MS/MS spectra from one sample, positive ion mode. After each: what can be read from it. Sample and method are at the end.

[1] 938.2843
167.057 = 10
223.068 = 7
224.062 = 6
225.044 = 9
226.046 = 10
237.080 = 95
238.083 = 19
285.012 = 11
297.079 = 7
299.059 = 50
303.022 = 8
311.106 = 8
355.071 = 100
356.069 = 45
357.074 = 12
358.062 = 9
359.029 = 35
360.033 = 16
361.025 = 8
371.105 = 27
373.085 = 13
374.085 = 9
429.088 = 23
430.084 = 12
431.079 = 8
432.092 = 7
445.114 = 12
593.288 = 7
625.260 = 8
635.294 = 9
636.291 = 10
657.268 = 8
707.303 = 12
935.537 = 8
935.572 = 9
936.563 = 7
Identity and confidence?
Reads as siloxane background ion. (p = 0.95). It comes off at 9.8 min.

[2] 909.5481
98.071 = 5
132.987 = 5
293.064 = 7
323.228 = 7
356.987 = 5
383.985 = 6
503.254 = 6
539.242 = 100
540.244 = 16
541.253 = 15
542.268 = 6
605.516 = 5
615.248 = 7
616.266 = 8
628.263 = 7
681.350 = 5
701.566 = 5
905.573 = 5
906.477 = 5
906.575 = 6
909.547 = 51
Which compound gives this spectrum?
Best ion formula, uncertain: C55H74N4NaO6+. Another ion of the same compound would help confirm this. (p = 0.72). It comes off at 10.6 min.
Assigned peaks: 98.071: C4H8N3+; 293.064: C13H10N4NaO3+; 323.228: C13H31N4O5+; 541.253: C32H38NaO6+; 628.263: C38H39NNaO6+; 909.547: precursor

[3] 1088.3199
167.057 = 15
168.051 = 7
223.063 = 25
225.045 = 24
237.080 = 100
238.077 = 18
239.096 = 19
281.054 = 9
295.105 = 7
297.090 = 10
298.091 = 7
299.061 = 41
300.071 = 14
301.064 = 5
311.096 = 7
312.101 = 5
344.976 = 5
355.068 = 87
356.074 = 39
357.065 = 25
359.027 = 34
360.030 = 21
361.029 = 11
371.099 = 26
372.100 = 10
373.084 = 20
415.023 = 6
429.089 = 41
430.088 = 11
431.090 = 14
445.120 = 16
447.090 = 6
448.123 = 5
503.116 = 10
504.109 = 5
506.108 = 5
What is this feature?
Reads as siloxane background ion. (p = 0.95). It comes off at 11.0 min.

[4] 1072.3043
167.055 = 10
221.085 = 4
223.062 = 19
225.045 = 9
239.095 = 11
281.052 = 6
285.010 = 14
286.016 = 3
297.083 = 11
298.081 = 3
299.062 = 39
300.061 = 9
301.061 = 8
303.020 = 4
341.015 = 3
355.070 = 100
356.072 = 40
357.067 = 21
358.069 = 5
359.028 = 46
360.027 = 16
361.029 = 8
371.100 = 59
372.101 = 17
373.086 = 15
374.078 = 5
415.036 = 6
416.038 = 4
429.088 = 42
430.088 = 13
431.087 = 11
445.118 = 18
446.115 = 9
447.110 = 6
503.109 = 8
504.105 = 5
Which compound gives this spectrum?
Reads as siloxane background ion. (p = 0.95). It comes off at 9.9 min.

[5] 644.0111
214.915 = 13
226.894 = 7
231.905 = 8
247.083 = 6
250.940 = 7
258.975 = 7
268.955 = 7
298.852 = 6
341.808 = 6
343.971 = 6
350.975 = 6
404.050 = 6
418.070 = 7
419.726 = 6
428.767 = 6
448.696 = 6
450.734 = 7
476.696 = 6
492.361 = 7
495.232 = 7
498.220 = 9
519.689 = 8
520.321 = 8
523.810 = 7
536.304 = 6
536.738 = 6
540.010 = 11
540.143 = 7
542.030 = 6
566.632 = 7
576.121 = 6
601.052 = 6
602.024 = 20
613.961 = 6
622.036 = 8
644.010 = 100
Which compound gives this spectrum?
Reads as inorganic or metal-containing ion. (p = 0.65). It comes off at 12.6 min.

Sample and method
Organism: Atta texana
Mass spectrometer: maXis
Extract: dichloromethane-methanol (2:1)
Method: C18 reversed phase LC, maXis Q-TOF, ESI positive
Material: fungus garden
Setting: fungus garden layer C
Data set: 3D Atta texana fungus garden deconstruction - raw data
